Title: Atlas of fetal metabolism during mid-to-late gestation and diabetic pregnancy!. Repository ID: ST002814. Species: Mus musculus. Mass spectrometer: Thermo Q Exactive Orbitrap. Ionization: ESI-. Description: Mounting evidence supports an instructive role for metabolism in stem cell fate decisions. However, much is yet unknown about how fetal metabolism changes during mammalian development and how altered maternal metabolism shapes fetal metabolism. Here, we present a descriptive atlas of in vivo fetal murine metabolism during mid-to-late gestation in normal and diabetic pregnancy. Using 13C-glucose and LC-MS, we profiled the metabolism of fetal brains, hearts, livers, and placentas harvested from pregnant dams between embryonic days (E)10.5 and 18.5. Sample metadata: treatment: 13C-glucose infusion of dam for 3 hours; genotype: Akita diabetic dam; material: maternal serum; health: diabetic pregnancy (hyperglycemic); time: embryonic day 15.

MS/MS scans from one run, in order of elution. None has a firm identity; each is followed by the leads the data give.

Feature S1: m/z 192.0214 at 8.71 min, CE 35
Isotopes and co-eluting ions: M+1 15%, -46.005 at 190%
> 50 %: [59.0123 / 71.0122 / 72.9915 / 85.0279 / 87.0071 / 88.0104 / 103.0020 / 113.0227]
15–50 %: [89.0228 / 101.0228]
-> Tentative composition C6H7O7-. The selected precursor is its M+1 isotope peak.

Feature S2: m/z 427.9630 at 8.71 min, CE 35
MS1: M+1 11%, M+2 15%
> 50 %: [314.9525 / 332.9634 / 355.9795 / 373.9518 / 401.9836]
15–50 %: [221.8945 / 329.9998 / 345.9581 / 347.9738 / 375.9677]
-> Likely inorganic or metal-containing ion.

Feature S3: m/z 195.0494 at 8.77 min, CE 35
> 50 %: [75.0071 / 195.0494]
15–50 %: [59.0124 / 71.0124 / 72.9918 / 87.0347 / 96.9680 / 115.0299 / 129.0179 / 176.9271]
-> Composition C6H11O7-; not identified further. A better scan would help confirm this. Much of the strong signal is not assigned to this ion.

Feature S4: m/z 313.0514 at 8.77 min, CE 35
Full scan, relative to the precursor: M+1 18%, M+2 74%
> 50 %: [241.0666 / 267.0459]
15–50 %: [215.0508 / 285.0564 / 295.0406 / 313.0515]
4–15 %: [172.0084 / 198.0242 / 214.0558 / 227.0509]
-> Neutral losses: H2O to 295.0406, CO to 285.0564, CH2O2 to 267.0459, C3H2O3 to 227.0509.

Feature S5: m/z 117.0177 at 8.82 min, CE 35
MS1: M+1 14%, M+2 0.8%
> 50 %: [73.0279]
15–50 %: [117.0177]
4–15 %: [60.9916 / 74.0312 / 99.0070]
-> Neutral losses: H2O to 99.0070, CO2 to 73.0279.

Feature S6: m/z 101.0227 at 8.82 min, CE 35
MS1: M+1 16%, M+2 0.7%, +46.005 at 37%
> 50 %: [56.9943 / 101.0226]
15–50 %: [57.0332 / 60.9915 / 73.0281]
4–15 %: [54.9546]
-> Neutral losses: CO to 73.0281, CO2 to 57.0332.

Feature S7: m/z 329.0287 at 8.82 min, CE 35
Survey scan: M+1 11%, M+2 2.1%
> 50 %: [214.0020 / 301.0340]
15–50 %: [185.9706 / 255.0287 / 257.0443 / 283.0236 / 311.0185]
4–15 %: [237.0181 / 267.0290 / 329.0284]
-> Tentative composition C10H10N4O7P-. This ion alone may not settle the call.
Peak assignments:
  329.0284 precursor
  311.0185 C10H8N4O6P- (loss of H2O)
  301.0340 C9H10N4O6P- (loss of CO)
  283.0236 C9H8N4O5P- (loss of CH2O2)
  267.0290 C9H8N4O4P- (loss of CH2O3)
  257.0443 C8H10N4O4P- (loss of C2O3)
  255.0287 C8H8N4O4P- (loss of C2H2O3)
  214.0020 C6H5N3O4P- (loss of C4H5NO3)
  185.9706 C4HN3O4P- (loss of C6H9NO3)

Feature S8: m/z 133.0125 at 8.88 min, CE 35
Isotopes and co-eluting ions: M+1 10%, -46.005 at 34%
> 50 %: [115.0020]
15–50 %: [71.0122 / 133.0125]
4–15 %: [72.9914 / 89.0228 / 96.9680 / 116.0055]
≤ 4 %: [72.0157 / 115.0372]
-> Neutral losses: H2O to 115.0020, C2H4O2 to 72.9914.

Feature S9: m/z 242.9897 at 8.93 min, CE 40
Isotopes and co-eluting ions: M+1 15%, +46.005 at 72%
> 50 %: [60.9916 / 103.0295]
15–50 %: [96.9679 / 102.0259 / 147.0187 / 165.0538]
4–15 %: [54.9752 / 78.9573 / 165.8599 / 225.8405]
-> Tentative composition C6H8ClO8-. This ion alone may not settle the call. Much of the strong signal is not assigned to this ion.

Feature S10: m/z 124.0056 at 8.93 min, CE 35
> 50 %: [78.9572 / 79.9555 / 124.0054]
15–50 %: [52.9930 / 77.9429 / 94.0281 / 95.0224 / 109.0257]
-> Likely inorganic or metal-containing ion. A better scan would help confirm this.

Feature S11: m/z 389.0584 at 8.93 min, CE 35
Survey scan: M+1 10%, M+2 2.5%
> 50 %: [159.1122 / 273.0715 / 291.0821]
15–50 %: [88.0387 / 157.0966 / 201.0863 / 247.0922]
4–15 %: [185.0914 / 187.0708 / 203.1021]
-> Tentative composition C10H18N2O12P-.

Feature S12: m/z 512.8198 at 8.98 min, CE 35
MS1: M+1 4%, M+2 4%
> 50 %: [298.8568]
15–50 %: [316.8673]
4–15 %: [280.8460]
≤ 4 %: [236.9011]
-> Likely inorganic or metal-containing ion.

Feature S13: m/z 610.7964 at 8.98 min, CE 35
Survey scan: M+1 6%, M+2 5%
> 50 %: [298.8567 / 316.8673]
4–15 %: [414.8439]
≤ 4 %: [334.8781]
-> Likely inorganic or metal-containing ion.

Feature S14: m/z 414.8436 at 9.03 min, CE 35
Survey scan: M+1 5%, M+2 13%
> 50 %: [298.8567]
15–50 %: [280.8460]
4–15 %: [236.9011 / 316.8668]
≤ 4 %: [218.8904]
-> Likely inorganic or metal-containing ion.

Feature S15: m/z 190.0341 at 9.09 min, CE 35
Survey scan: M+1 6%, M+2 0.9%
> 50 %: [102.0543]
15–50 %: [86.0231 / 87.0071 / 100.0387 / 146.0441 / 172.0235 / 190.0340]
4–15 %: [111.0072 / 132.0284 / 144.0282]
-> Tentative composition C6H8NO6-. This spectrum alone may not be enough to confirm it.
